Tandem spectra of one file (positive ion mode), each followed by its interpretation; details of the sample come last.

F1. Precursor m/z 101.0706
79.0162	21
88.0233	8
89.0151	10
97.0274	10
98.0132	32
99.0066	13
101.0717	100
Ion formula probably C4H9N2O+. It comes off at 9.5 min.

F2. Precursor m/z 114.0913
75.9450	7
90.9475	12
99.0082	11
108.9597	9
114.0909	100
Ion formula probably C6H12NO+. It comes off at 9.6 min.

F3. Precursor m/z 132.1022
86.0957	94	C5H12N+
87.1007	7
88.0863	3
90.9756	5
105.9995	7
109.0277	5
132.1006	100	precursor
[M+H]+ of C6H13NO2; a weak lead is Leucine, CC(C)CC(N)C(=O)O or something close to it. Likely class: Carboxylic acids and derivatives. This scan alone may not settle the call. Confidence 0.57. It comes off at 9.7 min.
Possible structures for C6H13NO2 [M+H]+ (probability): Leucine, CC(C)CC(N)C(=O)O 57%; Isoleucine, CCC(C)C(N)C(=O)O 6%; something else 37%

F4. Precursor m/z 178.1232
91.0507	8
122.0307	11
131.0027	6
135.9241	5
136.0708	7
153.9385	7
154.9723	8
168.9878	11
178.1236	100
Ion formula probably C11H16NO+. This scan alone may not settle the call. It comes off at 9.8 min.

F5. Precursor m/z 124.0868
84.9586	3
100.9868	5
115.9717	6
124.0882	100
Ion formula probably C6H10N3+. This scan alone may not settle the call. It comes off at 10.0 min.

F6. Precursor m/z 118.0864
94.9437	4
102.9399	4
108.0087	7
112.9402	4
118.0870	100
Ion formula probably C5H12NO2+. It comes off at 10.1 min.

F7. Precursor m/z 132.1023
85.9879	3
86.0793	15
86.0962	100	C5H12N+
87.0994	3
97.0115	3
111.0176	18
113.9653	7
121.9719	8
132.1027	76	precursor
[M+H]+ of C6H13NO2; a weak lead is Leucine, CC(C)CC(N)C(=O)O or something close to it. This scan alone may not settle the call. Confidence 0.52. It comes off at 10.2 min.
Possible structures for C6H13NO2 [M+H]+ (probability): Leucine, CC(C)CC(N)C(=O)O 52%; Isoleucine, CCC(C)C(N)C(=O)O 6%; something else 42%

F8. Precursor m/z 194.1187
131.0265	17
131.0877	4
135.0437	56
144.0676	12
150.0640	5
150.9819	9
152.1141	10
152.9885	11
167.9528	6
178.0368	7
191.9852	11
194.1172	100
Ion formula C11H16NO2+; adduct and structure open. This scan alone may not settle the call. It comes off at 10.3 min.

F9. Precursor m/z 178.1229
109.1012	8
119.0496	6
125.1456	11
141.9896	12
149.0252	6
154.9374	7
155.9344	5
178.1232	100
Ion formula C11H16NO+; adduct and structure open. This scan alone may not settle the call. It comes off at 10.3 min.

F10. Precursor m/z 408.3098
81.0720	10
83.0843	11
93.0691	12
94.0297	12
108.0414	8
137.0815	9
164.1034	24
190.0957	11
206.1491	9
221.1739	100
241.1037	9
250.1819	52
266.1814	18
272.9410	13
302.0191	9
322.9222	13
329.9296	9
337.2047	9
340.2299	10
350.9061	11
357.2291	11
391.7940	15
Candidate ion formulas, none certain: C24H42NO4+ 0.44. It comes off at 10.4 min.

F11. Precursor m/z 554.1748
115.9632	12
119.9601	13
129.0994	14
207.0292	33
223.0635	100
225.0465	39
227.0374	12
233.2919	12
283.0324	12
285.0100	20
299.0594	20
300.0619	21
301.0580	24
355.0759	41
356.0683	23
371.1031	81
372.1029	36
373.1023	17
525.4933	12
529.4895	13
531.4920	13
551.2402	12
[M+Na]+ of C26H30FN3O6S; probably Aseripide, CC(C(=O)O)c1cccc(NC(=O)NCC(=O)N2C(C(=O)OC(C)(C)C)CSC2c2ccccc2F)c1 or a near isomer. This scan alone may not settle the call. Confidence 0.74. It comes off at 10.4 min.
Possible structures for C26H30FN3O6S [M+Na]+ (probability): Aseripide, CC(C(=O)O)c1cccc(NC(=O)NCC(=O)N2C(C(=O)OC(C)(C)C)CSC2c2ccccc2F)c1 74%; something else 26%

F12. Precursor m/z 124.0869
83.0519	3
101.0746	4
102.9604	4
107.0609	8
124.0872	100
Likely formula C6H9N3 ([M+H]+, ion C6H10N3+). It comes off at 10.5 min.

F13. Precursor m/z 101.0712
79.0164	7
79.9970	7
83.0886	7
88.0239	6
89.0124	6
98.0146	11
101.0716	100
Ion formula probably C4H9N2O+. It comes off at 10.6 min.

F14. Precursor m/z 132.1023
83.0423	7
86.0962	100	C5H12N+
88.0021	5
92.9566	8
100.0102	7
112.0194	7
115.9624	3
132.1021	74	precursor
Likely formula C6H13NO2 ([M+H]+, ion C6H14NO2+). This scan alone may not settle the call. Confidence 0.93. It comes off at 10.7 min.
Possible structures for C6H13NO2 [M+H]+ (probability): Leucine, CC(C)CC(N)C(=O)O 45%; Isoleucine, CCC(C)C(N)C(=O)O 9%; something else 46%

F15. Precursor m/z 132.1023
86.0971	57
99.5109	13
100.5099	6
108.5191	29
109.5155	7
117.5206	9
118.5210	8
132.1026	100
Ion formula C6H14NO2+; adduct and structure open. This scan alone may not settle the call. It comes off at 10.7 min.

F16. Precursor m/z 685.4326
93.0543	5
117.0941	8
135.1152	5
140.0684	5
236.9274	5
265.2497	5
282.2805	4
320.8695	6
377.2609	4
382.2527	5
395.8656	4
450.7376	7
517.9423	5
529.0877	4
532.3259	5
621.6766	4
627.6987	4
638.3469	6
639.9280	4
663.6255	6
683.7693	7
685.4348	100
Ion formula probably C42H63NaO4P+. Another ion of the same compound would help confirm this. It comes off at 10.8 min.

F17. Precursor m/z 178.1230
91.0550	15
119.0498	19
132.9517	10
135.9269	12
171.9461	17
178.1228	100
Ion formula C11H16NO+; adduct and structure open. It comes off at 10.9 min.

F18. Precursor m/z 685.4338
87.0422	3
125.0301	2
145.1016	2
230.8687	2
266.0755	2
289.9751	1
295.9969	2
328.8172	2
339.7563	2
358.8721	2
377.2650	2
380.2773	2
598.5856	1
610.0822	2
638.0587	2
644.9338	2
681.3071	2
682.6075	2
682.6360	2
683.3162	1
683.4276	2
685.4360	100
Ion formula C42H63NaO4P+; adduct and structure open. Another ion of the same compound would help confirm this. It comes off at 11.2 min.

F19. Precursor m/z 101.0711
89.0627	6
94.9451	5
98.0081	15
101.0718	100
Ion formula probably C4H9N2O+. This scan alone may not settle the call. It comes off at 11.3 min.

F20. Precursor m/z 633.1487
123.1186	1
126.0541	1
203.1381	1
223.0635	1
225.0573	2
261.0787	1	C7H17O10+
287.0070	1
301.0559	3
306.0246	1
320.9823	1	C11H6NaO10+
355.0765	2	C17H16NaO7+
356.0626	1
357.0801	2
361.0183	1
371.0970	1
372.1068	3
373.0974	5
374.0958	2
430.1026	1
508.0953	1
618.5121	1
633.1492	100	precursor
Ion formula probably C27H30NaO16+. Another ion of the same compound would help confirm this. Confidence 0.63. It comes off at 11.3 min.

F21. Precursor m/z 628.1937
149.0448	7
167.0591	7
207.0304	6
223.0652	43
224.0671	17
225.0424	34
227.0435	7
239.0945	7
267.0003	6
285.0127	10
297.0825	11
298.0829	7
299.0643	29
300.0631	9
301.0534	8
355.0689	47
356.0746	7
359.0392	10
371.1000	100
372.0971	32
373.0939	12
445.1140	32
Reads as siloxane background ion. Confidence 0.95. It comes off at 11.4 min.

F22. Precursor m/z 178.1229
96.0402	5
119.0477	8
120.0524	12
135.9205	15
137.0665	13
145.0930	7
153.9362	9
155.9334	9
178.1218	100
Ion formula C11H16NO+; adduct and structure open. This scan alone may not settle the call. It comes off at 11.5 min.

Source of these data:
Mass spectrometer: maXis
Study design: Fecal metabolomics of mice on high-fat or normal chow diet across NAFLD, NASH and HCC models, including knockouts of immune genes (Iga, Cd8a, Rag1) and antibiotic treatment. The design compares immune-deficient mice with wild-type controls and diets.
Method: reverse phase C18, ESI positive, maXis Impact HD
Run type: blank
Study: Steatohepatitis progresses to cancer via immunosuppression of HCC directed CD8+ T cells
